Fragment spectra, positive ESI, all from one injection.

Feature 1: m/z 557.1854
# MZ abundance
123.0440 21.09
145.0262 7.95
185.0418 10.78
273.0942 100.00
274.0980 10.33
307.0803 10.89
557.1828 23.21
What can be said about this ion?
Ion formula probably C23H34NaO14+. Estimated probability 0.63. Eluted at 208 s.
Peak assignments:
- m/z 123.0440 C7H7O2+
- m/z 145.0262 C7H6NaO2+
- m/z 185.0418 C6H10NaO5+
- m/z 273.0942 C10H18NaO7+
- m/z 557.1828 precursor

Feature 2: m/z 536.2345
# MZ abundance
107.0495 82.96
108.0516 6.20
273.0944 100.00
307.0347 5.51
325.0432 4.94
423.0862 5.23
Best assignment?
The ion is C23H38NO13+. This ion alone may not settle the call. Eluted at 210 s.

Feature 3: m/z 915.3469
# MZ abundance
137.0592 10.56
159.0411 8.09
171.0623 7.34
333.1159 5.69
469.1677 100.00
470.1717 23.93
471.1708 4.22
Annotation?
[2M+Na]+ of C20H30O11; a weak lead is CCC(C)(O)C(O)C(=O)OCc1ccc(OC2OC(CO)C(O)C(O)C2O)c(OC)c1 or something close to it. Likely class: Organooxygen compounds. This ion alone may not settle the call. Estimated probability 0.70. Eluted at 201 s.
Peak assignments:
- m/z 137.0592 C8H9O2+
- m/z 159.0411 C8H8NaO2+
- m/z 171.0623 C6H12NaO4+
- m/z 333.1159 C12H22NaO9+

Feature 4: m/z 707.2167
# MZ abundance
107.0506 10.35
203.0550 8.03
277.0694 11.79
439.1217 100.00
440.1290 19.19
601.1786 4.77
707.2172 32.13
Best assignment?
Ion formula probably C31H40NaO17+. Estimated probability 0.78. Eluted at 231 s.
Peak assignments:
- m/z 203.0550 C8H11O6+
- m/z 440.1290 C18H25NaO11+•
- m/z 601.1786 C26H33O16+ (loss of C5H7NaO)
- m/z 707.2172 precursor

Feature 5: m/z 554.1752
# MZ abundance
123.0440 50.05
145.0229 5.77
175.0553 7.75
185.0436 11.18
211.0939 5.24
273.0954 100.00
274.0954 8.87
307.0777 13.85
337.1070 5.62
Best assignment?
Candidate ion formulas, none certain: C25H29N3NaO10+ (100% of fragment height). Eluted at 209 s.

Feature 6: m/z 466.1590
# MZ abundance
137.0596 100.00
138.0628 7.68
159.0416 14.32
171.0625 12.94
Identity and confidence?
Candidate ion formulas, none certain: C22H25N3NaO7+ (97% of fragment height); C22H23F3N3O5+ (97% of fragment height). Eluted at 200 s.

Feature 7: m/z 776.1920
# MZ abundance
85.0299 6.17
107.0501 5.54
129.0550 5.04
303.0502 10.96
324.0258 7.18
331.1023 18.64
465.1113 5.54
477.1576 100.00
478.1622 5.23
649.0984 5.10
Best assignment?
By mass alone: 129.0550 C6H9O3+, 107.0501 C7H7O+. Eluted at 216 s.

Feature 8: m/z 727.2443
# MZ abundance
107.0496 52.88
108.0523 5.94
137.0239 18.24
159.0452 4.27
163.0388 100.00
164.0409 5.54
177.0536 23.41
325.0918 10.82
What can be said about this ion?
Ion formula probably C33H43O18+. Estimated probability 0.71. Eluted at 238 s.
Peak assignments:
- m/z 107.0496 C7H7O+
- m/z 137.0239 C7H5O3+
- m/z 159.0452 C10H7O2+
- m/z 163.0388 C9H7O3+
- m/z 325.0918 C15H17O8+

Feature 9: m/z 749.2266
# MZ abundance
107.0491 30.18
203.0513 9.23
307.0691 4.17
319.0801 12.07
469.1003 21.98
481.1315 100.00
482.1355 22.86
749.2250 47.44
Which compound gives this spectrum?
Ion formula probably C33H42NaO18+. Estimated probability 0.80. Eluted at 233 s.
Peak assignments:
- m/z 107.0491 C7H7O+
- m/z 469.1003 C20H21O13+
- m/z 481.1315 C20H26NaO12+
- m/z 749.2250 precursor

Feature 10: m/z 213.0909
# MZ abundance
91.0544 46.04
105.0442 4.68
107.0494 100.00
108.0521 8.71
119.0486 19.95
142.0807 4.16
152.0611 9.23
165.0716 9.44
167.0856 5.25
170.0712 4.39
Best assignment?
Ion formula probably C14H13O2+. This spectrum alone may not be enough to confirm it. Estimated probability 0.71. Eluted at 190 s.
Peak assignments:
- m/z 91.0544 C7H7+ (loss of C7H6O2)
- m/z 107.0494 C7H7O+ (loss of C7H6O)
- m/z 119.0486 C8H7O+ (loss of C6H6O)
- m/z 167.0856 C13H11+ (loss of CH2O2)

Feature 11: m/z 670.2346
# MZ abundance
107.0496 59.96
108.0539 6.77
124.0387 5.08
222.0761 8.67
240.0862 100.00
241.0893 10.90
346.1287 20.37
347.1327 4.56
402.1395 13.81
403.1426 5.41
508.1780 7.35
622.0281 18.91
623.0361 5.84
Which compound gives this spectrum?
Ion formula probably C30H40NO16+. Estimated probability 0.81. Eluted at 215 s.
Peak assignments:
- m/z 107.0496 C7H7O+
- m/z 124.0387 C6H6NO2+
- m/z 222.0761 C11H12NO4+
- m/z 240.0862 C11H14NO5+
- m/z 346.1287 C18H20NO6+
- m/z 402.1395 C17H24NO10+

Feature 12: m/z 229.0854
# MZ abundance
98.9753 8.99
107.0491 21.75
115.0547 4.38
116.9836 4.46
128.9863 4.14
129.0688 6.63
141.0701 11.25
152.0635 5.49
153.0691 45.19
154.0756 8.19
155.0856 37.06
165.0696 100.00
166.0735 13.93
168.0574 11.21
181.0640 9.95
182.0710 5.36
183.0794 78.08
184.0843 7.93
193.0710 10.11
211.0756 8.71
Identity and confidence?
Precursor loses CH2O2 to 183.0794, CH2O2 + H2O to 165.0696, C2H2O3 to 155.0856. By mass alone: 155.0856 C12H11+, 141.0701 C11H9+. Eluted at 189 s.

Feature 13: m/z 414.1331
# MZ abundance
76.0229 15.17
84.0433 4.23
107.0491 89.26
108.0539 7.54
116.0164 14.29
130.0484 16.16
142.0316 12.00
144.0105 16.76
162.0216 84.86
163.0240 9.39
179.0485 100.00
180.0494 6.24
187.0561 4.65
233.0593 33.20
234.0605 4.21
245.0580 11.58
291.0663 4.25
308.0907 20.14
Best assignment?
[M+H]+ of C17H23N3O7S; a weak lead is S-(4-Hydroxybenzyl)glutathione, NC(CCC(=O)NC(CSCc1ccc(O)cc1)C(=O)NCC(=O)O)C(=O)O or something close to it. Likely class: Carboxylic acids and derivatives. Estimated probability 0.64. Eluted at 96 s.
Peak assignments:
- m/z 107.0491 C7H7O+
- m/z 116.0164 C4H6NOS+
- m/z 142.0316 C6H8NOS+
- m/z 162.0216 C5H8NO3S+
- m/z 187.0561 C3H11N2O7+
- m/z 245.0580 C9H13N2O4S+ (loss of C8H11NO3)
- m/z 291.0663 C10H15N2O6S+ (loss of C7H9NO)
- m/z 308.0907 C10H18N3O6S+ (loss of C7H6O)
Structure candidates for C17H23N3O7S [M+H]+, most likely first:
- S-(4-Hydroxybenzyl)glutathione, NC(CCC(=O)NC(CSCc1ccc(O)cc1)C(=O)NCC(=O)O)C(=O)O, p=16%
- NC(CCC(=O)NC(CSCc1ccccc1O)C(=O)NCC(=O)O)C(=O)O, p=3%
- other, p=81%

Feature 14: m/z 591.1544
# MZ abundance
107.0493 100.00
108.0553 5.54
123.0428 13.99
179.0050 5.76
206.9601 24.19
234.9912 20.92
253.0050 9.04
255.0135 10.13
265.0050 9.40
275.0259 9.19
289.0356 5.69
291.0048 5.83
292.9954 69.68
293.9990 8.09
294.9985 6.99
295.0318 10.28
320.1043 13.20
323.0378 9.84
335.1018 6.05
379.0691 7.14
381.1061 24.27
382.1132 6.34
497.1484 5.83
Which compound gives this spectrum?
Candidate ion formulas, none certain: C18H32N4O16P+ (94% of fragment height). Eluted at 127 s.

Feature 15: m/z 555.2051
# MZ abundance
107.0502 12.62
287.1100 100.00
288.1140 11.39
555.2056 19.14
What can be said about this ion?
Candidate ion formulas, none certain: C24H36NaO13+ (91% of fragment height). By mass alone: 107.0502 C7H7O+. Eluted at 225 s.

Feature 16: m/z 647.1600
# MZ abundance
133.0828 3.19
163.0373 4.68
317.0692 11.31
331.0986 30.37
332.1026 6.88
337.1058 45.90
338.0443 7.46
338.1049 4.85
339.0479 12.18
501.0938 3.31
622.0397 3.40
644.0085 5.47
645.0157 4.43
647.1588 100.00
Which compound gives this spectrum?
C28H32NaO16+; most likely C28H32O16 as [M+Na]+. No structure assigned. Likely class: Flavonoids. Estimated probability 0.87. Eluted at 240 s.
Peak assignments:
- m/z 163.0373 C7H8NaO3+
- m/z 339.0479 C16H12NaO7+
- m/z 647.1588 precursor
Structure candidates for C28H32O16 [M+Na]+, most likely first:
- isorhamnetin-3-O-rutinoside, COc1cc(-c2oc3cc(O)cc(O)c3c(=O)c2OC2OC(COC3OC(C)C(O)C(O)C3O)C(O)C(O)C2O)ccc1O, p=13%
- Azaleatin 3-rutinoside, COc1cc(O)cc2oc(-c3ccc(O)c(O)c3)c(OC3OC(COC4OC(C)C(O)C(O)C4O)C(O)C(O)C3O)c(=O)c12, p=11%
- 7-O-Methylrutin, COc1cc(O)c2c(=O)c(OC3OC(COC4OC(C)C(O)C(O)C4O)C(O)C(O)C3O)c(-c3ccc(O)c(O)c3)oc2c1, p=10%
- Isorhamnetin 3-O-neohesperidoside, COc1cc(-c2oc3cc(O)cc(O)c3c(=O)c2OC2OC(CO)C(O)C(O)C2OC2OC(C)C(O)C(O)C2O)ccc1O, p=8%
- Tamarixetin 3-robinobioside, COc1ccc(-c2oc3cc(O)cc(O)c3c(=O)c2OC2OC(COC3OC(C)C(O)C(O)C3O)C(O)C(O)C2O)cc1O, p=6%
- other, p=52%

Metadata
Source given for the study: food metagenome
Mass spectrometer: maXis
Preparation in this study: Standard ethanol extraction; C18 reversed-phase UHPLC; Bruker maXis Impact Q-TOF, positive polarity LC-MS/MS.
Study design: Untargeted metabolomics survey of many fruits, vegetables and herbs as part of the Global FoodOmics project. Each food item is extracted with ethanol and profiled by LC-MS/MS, with solvent blanks between samples.
Method: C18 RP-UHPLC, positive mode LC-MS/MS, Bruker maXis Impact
Material: zucchini
Extract: ethanol
Data set: GFOP - Food - Plate2 fruit vegetable
Repository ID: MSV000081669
